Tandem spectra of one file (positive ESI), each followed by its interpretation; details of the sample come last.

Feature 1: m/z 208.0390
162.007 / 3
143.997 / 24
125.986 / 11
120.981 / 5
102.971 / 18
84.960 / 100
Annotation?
Probably not a sample metabolite as such: calcium adduct ion, CaC7H10N3O2+. (p = 0.80). RT 0.8 min.

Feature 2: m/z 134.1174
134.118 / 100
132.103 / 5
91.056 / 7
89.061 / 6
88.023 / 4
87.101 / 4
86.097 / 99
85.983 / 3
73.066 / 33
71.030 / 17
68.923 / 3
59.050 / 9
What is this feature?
Likely formula C6H15NO2 ([M+H]+, ion C6H16NO2+). (p = 0.79). RT 0.8 min.
Peak assignments: m/z 59.050 C3H7O+ loss of C3H9NO | m/z 73.066 C4H9O+ loss of C2H7NO | m/z 86.097 C5H12N+ loss of CH4O2 | m/z 89.061 C4H9O2+ loss of C2H7N | m/z 134.118 C6H16NO2+ (precursor)

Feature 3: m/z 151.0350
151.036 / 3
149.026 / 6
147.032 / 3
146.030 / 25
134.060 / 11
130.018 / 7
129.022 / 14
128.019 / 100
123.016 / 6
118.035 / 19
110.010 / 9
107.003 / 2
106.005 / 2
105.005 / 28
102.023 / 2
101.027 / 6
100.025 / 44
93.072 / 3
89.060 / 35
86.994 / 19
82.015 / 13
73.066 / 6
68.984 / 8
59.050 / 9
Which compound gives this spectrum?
Probably not a sample metabolite as such: magnesium adduct ion, MgC5H7N2O2+. (p = 0.79). RT 0.9 min.

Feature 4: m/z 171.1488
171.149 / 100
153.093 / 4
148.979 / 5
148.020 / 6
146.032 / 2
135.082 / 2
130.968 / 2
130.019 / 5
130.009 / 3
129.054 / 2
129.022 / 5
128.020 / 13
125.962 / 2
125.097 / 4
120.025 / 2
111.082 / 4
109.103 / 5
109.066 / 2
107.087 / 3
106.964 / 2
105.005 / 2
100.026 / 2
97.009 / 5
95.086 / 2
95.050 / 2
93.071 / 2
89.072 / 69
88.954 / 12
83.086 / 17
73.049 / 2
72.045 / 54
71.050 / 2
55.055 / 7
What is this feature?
Likely formula C9H18N2O ([M+H]+, ion C9H19N2O+). (p = 0.89). RT 0.9 min.
Peak assignments: m/z 55.055 C4H7+ | m/z 72.045 C3H6NO+ loss of C6H13N | m/z 83.086 C6H11+ loss of C3H8N2O | m/z 89.072 C3H9N2O+ loss of C6H10 | m/z 107.087 C8H11+ loss of CH8N2O | m/z 109.103 C8H13+ loss of CH6N2O | m/z 111.082 C7H11O+ loss of C2H8N2 | m/z 125.097 C8H13O+ loss of CH6N2 | m/z 171.149 C9H19N2O+ (precursor)
Possible structures for C9H18N2O [M+H]+ (probability): 3-Cyclohexyl-1,1-dimethylurea, CN(C)C(=O)NC1CCCCC1 (48%) | something else (52%)

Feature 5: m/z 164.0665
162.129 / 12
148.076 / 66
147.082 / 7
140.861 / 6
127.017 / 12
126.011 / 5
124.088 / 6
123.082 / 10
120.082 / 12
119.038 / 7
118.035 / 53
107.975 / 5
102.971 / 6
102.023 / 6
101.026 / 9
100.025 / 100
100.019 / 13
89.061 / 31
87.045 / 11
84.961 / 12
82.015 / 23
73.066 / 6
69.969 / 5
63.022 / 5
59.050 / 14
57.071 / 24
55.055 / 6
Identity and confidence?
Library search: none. No confident formula. RT 0.9 min.

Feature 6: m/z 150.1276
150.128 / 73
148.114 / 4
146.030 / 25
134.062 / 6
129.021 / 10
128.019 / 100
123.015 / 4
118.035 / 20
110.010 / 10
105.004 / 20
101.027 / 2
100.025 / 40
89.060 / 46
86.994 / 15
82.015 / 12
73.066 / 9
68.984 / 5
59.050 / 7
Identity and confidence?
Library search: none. No confident formula. RT 0.9 min.

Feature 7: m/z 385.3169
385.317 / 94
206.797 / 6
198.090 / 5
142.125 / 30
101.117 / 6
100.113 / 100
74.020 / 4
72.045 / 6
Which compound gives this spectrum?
Likely formula C20H40N4O3 ([M+H]+, ion C20H41N4O3+). Likely class: Carboxylic acids and derivatives. A better scan would help confirm this. (p = 0.92). RT 0.9 min.
Peak assignments: m/z 72.045 C3H6NO+ | m/z 100.113 C6H14N+ | m/z 142.125 C8H16NO+ | m/z 198.090 C8H12N3O3+ | m/z 385.317 C20H41N4O3+ (precursor)
Possible structures for C20H40N4O3 [M+H]+ (probability): CC(=O)NCCCCCCNC(=O)CCCCC(=O)NCCCCCCN (in silico) (17%) | something else (83%)

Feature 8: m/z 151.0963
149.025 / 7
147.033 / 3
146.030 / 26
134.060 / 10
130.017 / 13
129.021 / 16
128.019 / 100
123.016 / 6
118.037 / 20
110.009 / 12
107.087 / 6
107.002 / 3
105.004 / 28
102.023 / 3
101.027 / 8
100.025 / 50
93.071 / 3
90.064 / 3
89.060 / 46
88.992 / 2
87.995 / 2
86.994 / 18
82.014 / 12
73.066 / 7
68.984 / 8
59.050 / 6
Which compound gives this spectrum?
The ion is C6H15O4+. Much of the strong signal is not assigned to this ion. RT 0.9 min.

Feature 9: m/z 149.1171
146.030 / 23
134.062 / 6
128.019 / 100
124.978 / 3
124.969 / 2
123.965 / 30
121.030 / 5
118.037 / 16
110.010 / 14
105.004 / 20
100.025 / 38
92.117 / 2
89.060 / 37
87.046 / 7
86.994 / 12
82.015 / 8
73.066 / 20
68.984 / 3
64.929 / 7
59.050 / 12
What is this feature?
Likely formula C7H16O3 ([M+H]+, ion C7H17O3+). Much of the strong signal is not assigned to this ion. RT 0.9 min.

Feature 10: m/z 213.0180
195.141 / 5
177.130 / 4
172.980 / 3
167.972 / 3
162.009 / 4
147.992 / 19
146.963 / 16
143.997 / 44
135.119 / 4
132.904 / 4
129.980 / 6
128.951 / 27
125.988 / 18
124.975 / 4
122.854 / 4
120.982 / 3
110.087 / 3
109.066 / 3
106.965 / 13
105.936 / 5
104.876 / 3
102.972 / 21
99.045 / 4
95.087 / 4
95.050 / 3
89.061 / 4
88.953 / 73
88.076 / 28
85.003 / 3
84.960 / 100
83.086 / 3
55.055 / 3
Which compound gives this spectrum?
Likely inorganic or metal-containing ion. A better scan would help confirm this. (p = 0.77). RT 0.9 min.

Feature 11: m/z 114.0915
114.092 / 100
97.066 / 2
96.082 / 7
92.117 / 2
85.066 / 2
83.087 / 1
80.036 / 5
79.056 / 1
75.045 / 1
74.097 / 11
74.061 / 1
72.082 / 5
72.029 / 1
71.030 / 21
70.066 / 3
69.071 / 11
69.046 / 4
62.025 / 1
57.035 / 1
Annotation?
Likely formula C6H11NO ([M+H]+, ion C6H12NO+). (p = 0.97). RT 1.0 min.
Peak assignments: m/z 57.035 C3H5O+ loss of C3H7N | m/z 69.071 C5H9+ loss of CH3NO | m/z 70.066 C4H8N+ loss of C2H4O | m/z 72.082 C4H10N+ loss of C2H2O | m/z 74.061 C3H8NO+ loss of C3H4 | m/z 79.056 C6H7+ loss of H2O + NH3 | m/z 85.066 C5H9O+ loss of CH3N | m/z 96.082 C6H10N+ loss of H2O | m/z 97.066 C6H9O+ loss of NH3 | m/z 114.092 C6H12NO+ (precursor)
Possible structures for C6H11NO [M+H]+ (probability): Caprolactam, OC1=NCCCCC1 (39%) | azepan-4-one, O=C1CCCNCC1 (3%) | 2-Acetylpyrrolidine, CC(=O)C1CCCN1 (3%) | something else (55%)

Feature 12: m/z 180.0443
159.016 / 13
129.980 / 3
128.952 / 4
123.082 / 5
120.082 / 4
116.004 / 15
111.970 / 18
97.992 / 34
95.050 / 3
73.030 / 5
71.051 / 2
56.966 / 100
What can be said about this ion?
Probably not a sample metabolite as such: calcium adduct ion, CaC6H10N3O+. (p = 0.90). RT 1.0 min.

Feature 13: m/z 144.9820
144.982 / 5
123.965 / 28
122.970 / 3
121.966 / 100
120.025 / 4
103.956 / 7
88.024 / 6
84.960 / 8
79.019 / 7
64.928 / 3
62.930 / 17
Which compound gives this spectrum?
Likely inorganic or metal-containing ion. (p = 0.80). RT 1.0 min.

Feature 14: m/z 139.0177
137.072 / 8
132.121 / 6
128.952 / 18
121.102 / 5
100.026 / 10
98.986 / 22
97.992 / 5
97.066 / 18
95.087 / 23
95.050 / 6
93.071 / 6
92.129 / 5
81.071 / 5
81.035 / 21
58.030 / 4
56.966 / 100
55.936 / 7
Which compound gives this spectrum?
Probably not a sample metabolite as such: calcium adduct ion, CaC4H7N2O+. A better scan would help confirm this. (p = 0.77). RT 1.0 min.

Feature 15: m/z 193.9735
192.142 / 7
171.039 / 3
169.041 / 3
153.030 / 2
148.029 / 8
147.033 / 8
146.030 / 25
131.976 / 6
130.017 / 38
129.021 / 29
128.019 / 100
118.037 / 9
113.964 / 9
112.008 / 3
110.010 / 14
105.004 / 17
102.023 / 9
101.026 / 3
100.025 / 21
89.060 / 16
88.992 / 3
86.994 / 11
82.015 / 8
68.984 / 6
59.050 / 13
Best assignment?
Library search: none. No confident formula. RT 1.0 min.

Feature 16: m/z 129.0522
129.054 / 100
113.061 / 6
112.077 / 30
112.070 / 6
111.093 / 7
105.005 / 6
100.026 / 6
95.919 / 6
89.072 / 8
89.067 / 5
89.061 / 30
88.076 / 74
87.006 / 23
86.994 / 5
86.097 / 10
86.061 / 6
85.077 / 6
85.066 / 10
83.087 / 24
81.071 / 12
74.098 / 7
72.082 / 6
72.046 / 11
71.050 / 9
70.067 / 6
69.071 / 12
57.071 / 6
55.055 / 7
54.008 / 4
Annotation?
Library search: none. No confident formula. Neutral losses: C3H6 to 87.006. By mass alone: 89.061 C4H9O2+, 57.071 C4H9+. Often a marker: 89.061 (polyethylene glycol unit); isomers are possible. RT 1.1 min.

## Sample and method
Study organism: Law enforcement seizures, Powder
Material: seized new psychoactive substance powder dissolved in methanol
Extract: methanol
Study: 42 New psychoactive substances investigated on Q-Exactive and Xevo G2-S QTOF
